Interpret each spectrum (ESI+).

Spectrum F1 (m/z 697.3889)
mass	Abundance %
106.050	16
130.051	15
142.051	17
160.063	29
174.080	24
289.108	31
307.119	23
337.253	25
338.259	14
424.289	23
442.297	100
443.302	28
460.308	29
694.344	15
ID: By mass alone: 106.050 C3H8NO3+. It comes off at 4.6 min.

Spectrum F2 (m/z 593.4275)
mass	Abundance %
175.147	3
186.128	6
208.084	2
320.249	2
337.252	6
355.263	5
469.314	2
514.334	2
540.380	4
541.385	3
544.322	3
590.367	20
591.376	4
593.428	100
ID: Best ion formula, uncertain: C32H57N4O6+. This scan alone may not settle the call. Confidence 0.76. It comes off at 4.1 min.
Fragment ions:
175.147 C8H19N2O2+
186.128 C13H16N+
208.084 C7H14NO6+
337.252 C19H33N2O3+
540.380 C32H50N3O4+ loss of 2 H2O + NH3
593.428 precursor

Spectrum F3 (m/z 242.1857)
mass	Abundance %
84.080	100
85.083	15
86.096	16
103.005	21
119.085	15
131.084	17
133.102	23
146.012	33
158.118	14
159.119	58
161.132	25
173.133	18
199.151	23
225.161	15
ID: Losses from the precursor: NH3 to 225.161. By mass alone: 86.096 C5H12N+, 84.080 C5H10N+. It comes off at 3.8 min.

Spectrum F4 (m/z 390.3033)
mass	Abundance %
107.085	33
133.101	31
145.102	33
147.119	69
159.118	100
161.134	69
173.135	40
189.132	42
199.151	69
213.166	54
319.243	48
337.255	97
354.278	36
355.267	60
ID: Tentatively CC(CCC(N)=O)C1CCC2C3C(=O)CC4CC(O)CCC4(C)C3CCC12C (C24H39NO3, [M+H]+). Likely class: Steroids and steroid derivatives. Confidence 0.52. It comes off at 4.5 min.
Fragment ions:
107.085 C8H11+
133.101 C10H13+
145.102 C11H13+
147.119 C11H15+
159.118 C12H15+
161.134 C12H17+
173.135 C13H17+
199.151 C15H19+
213.166 C16H21+
319.243 C24H31+ loss of H9NO3
337.255 C24H33O+ loss of 2 H2O + NH3
354.278 C24H36NO+ loss of 2 H2O
355.267 C24H35O2+ loss of H2O + NH3
Candidates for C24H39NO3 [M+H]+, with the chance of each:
CC(CCC(N)=O)C1CCC2C3C(=O)CC4CC(O)CCC4(C)C3CCC12C 52%
not listed 48%

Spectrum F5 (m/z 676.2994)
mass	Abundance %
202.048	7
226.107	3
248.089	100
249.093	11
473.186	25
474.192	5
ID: Candidate ion formulas, none certain: C34H46NO13+ (score 0.12, explains 93%). It comes off at 3.8 min.

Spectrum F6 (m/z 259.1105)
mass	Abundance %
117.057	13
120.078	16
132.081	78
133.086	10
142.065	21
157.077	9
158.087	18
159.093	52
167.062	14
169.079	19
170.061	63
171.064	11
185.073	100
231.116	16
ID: Losses from the precursor: CO to 231.116. Candidate ion formulas, none certain: C14H15N2O3+ (score 0.09, explains 80%). It comes off at 4.0 min.

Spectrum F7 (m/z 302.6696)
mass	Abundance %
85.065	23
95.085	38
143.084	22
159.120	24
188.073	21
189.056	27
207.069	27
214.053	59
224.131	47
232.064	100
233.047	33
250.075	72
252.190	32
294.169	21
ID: Unknown. It comes off at 4.1 min.

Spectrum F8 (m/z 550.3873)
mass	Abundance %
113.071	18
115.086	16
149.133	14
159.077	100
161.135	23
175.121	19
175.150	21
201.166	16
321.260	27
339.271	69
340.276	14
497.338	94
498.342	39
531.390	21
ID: Likely Citrulline-DCA, CC(CCC(=O)NC(CCCNC(N)=O)C(=O)O)C1CCC2C3CCC4CC(O)CCC4(C)C3CC(O)C12C or a close isomer (C30H51N3O6, [M+H]+). Likely class: Steroids and steroid derivatives. Confidence 0.90. It comes off at 4.3 min.
Fragment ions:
113.071 C5H9N2O+
115.086 C5H11N2O+
149.133 C11H17+
159.077 C6H11N2O3+
175.150 C13H19+
201.166 C15H21+
339.271 C24H35O+
497.338 C30H45N2O4+ loss of 2 H2O + NH3
Candidates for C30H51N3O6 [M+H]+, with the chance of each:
Citrulline-DCA, CC(CCC(=O)NC(CCCNC(N)=O)C(=O)O)C1CCC2C3CCC4CC(O)CCC4(C)C3CC(O)C12C 11%
Citrulline-UDCA, CC(CCC(=O)NC(CCCNC(N)=O)C(=O)O)C1CCC2C3C(O)CC4CC(O)CCC4(C)C3CCC12C 4%
not listed 85%

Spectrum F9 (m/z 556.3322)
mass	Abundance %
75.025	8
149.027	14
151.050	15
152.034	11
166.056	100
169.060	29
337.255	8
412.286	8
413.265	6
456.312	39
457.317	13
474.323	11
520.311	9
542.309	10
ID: Ion C29H50NO7S+, likely [M+H]+ of C29H49NO7S; structure open. Likely class: Steroids and steroid derivatives. This scan alone may not settle the call. Confidence 0.85. It comes off at 4.1 min.
Fragment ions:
149.027 C5H9O3S+
152.034 C7H6NO3+
166.056 C5H12NO3S+
337.255 C21H37OS+
520.311 C29H46NO5S+ loss of 2 H2O
Candidates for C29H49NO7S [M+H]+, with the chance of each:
CC(CCC(=O)NC(CCS(C)=O)C(=O)O)C1CCC2C3C(O)C(O)C4CC(O)CCC4(C)C3CCC12C (in silico) 14%
not listed 86%

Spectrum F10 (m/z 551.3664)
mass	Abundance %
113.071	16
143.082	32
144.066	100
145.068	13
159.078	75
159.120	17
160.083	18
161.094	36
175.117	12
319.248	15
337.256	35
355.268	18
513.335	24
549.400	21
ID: Best ion formula, uncertain: C30H51N2O7+. Likely class: Steroids and steroid derivatives. Confidence 0.79. It comes off at 4.4 min.
Fragment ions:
113.071 C5H9N2O+
143.082 C6H11N2O2+
144.066 C6H10NO3+
159.078 C6H11N2O3+
161.094 C6H13N2O3+
319.248 C17H35O5+
355.268 C24H35O2+

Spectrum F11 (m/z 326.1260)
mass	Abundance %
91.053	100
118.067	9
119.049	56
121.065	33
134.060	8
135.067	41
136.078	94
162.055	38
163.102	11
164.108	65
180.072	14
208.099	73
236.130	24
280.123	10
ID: Ion C15H20NO7+, likely [M+H]+ of C15H19NO7; structure open. Likely class: Carboxylic acids and derivatives. Confidence 0.93. It comes off at 4.4 min.
Fragment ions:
118.067 C8H8N+
119.049 C8H7O+
121.065 C8H9O+
134.060 C8H8NO+
135.067 C5H11O4+
136.078 C8H10NO+
162.055 C9H8NO2+
164.108 C10H14NO+
208.099 C11H14NO3+
236.130 C13H18NO3+ loss of C2H2O4
Candidates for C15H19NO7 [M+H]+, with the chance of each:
O=C(O)CCCC(NC(Cc1ccc(O)cc1)C(=O)O)C(=O)O 8%
CCOC(=O)NC(Cc1ccc(OC(=O)OCC)cc1)C(=O)O 6%
not listed 86%

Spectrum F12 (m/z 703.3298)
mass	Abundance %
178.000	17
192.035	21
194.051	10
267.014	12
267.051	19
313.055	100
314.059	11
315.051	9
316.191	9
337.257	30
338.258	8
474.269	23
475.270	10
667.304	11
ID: Not annotated. It comes off at 4.8 min.

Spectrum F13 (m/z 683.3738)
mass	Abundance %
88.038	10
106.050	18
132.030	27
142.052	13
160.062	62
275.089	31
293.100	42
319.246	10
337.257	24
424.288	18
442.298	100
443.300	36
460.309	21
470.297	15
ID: By mass alone: 106.050 C3H8NO3+, 88.038 C3H6NO2+. It comes off at 4.6 min.

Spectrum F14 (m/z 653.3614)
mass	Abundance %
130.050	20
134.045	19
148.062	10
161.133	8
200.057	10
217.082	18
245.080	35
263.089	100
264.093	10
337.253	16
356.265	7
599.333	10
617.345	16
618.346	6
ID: Losses from the precursor: 2 H2O to 617.345, 3 H2O to 599.333. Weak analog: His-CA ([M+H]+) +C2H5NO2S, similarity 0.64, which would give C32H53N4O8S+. It comes off at 4.0 min.

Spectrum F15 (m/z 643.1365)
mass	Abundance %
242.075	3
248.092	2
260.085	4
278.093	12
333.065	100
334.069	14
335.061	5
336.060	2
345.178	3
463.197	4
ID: Best ion formula, uncertain: C24H28N8NaO8S2+. Confidence 0.79. It comes off at 3.8 min.

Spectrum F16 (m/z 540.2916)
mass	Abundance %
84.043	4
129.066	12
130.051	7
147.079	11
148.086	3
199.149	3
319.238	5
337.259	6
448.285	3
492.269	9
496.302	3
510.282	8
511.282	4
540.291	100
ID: Losses from the precursor: CH2O to 510.282, CO2 to 496.302. It comes off at 4.2 min.

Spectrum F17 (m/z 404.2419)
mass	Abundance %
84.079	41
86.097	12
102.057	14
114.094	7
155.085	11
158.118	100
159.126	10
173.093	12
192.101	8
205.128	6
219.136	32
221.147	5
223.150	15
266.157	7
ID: By mass alone: 102.057 C4H8NO2+, 86.097 C5H12N+. It comes off at 4.0 min.

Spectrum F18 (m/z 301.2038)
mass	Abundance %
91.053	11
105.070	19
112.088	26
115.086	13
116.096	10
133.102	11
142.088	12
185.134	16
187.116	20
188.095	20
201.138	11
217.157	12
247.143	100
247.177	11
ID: By mass alone: 115.086 C5H11N2O+. It comes off at 4.4 min.

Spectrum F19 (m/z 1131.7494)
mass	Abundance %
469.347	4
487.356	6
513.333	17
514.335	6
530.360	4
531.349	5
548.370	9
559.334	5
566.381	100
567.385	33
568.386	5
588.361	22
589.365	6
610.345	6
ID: Ion formula C60H103N6O14+; adduct and structure open. Much of the strong signal is not assigned to this ion. It comes off at 4.1 min.

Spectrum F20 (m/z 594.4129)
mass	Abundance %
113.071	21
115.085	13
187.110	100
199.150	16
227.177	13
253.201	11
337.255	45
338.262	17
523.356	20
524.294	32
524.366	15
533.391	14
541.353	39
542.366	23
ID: Ion C32H56N3O7+, likely [M+NH4]+ of C32H52N2O7; structure open. Likely class: Steroids and steroid derivatives. Confidence 0.82. It comes off at 4.7 min.
Fragment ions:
113.071 C5H9N2O+
187.110 C8H15N2O3+
199.150 C15H19+
227.177 C12H23N2O2+
523.356 C32H47N2O4+ loss of H9NO3
524.366 C29H50NO7+ loss of C3H6N2
542.366 C31H48N3O5+ loss of CH8O2

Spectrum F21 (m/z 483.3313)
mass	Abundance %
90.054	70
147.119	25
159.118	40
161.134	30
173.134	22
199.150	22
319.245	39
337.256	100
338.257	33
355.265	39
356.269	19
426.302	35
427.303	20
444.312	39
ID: By mass alone: 90.054 C3H8NO2+. It comes off at 4.6 min.

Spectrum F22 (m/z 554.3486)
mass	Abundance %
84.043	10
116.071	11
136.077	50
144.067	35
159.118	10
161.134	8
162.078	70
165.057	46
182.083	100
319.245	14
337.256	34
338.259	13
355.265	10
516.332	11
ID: Ion formula C33H48NO6+; adduct and structure open. Likely class: Steroids and steroid derivatives. This scan alone may not settle the call. Confidence 0.93. It comes off at 4.7 min.
Fragment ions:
84.043 C4H6NO+
116.071 C5H10NO2+
136.077 C8H10NO+
144.067 C6H10NO3+
159.118 C12H15+
161.134 C12H17+
162.078 C6H12NO4+
165.057 C9H9O3+
182.083 C9H12NO3+
319.245 C24H31+
337.256 C24H33O+
355.265 C24H35O2+
516.332 C30H46NO6+ loss of C3H2

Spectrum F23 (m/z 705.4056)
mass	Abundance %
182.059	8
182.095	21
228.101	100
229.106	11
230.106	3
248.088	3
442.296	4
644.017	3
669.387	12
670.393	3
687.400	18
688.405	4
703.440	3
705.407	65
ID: Losses from the precursor: H2O to 687.400, 2 H2O to 669.387. It comes off at 3.9 min.

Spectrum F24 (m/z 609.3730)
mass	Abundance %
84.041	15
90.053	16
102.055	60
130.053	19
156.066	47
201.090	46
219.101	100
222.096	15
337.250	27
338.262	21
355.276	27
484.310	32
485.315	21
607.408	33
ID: Best ion formula, uncertain: C32H53N2O9+. Confidence 0.56. It comes off at 4.2 min.
Fragment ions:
102.055 C4H8NO2+
156.066 C7H10NO3+
201.090 C8H13N2O4+
337.250 C19H33N2O3+
355.276 C23H35N2O+
484.310 C29H42NO5+
485.315 C26H45O8+

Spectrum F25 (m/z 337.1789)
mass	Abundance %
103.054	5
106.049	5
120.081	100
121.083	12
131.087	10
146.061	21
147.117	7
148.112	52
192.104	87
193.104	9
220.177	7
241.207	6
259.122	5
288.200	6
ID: By mass alone: 131.087 C10H11+. Candidate ion formulas, none certain: C14H29N2O5S+ (score 0.11, explains 79%). It comes off at 4.3 min.

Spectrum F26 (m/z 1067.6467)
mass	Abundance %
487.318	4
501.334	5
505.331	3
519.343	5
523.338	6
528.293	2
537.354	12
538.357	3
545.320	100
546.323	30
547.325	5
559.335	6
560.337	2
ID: Best ion formula, uncertain: C56H92N4NaO14+. Much of the strong signal is not assigned to this ion. It comes off at 4.1 min.

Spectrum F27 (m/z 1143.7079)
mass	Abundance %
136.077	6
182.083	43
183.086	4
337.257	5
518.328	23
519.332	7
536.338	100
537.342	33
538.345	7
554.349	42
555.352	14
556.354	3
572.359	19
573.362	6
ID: Ion formula C66H99N2O14+; adduct and structure open. Much of the strong signal is not assigned to this ion. It comes off at 4.7 min.

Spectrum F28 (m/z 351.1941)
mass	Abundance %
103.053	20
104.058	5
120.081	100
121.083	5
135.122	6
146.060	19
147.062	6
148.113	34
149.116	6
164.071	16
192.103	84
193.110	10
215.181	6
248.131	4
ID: Ion C18H27N2O5+, likely [M+H]+ of C18H26N2O5; structure open. Confidence 0.80. It comes off at 4.7 min.
Fragment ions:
103.053 C8H7+
120.081 C8H10N+
146.060 C9H8NO+
148.113 C10H14N+
164.071 C9H10NO2+
192.103 C11H14NO2+
193.110 C8H17O5+
215.181 C16H23+
248.131 C14H18NO3+

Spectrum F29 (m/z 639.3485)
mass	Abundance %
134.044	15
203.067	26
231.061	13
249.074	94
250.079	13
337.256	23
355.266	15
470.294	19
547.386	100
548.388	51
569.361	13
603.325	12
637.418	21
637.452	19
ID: Losses from the precursor: 2 H2O to 603.325. It comes off at 4.0 min.

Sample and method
MS platform: maXis
Study design: Synthetic mixtures of conjugated bile acids were made by coupling bile acids with amino acids and analysed by LC-MS/MS to build reference spectra. These standards support reverse metabolomics searches of public data. There are no biological groups to compare.
Sample: method: maXis Q-ToF LC-MS/MS; run type: standard; material: synthetic conjugated bile acid mixture (bile acids CA, CDCA, DCA, HDCA, UDCA, muricholic acids with amino acids)
Data set: Synthetic Conjugated Bile Acid Mixtures qtof
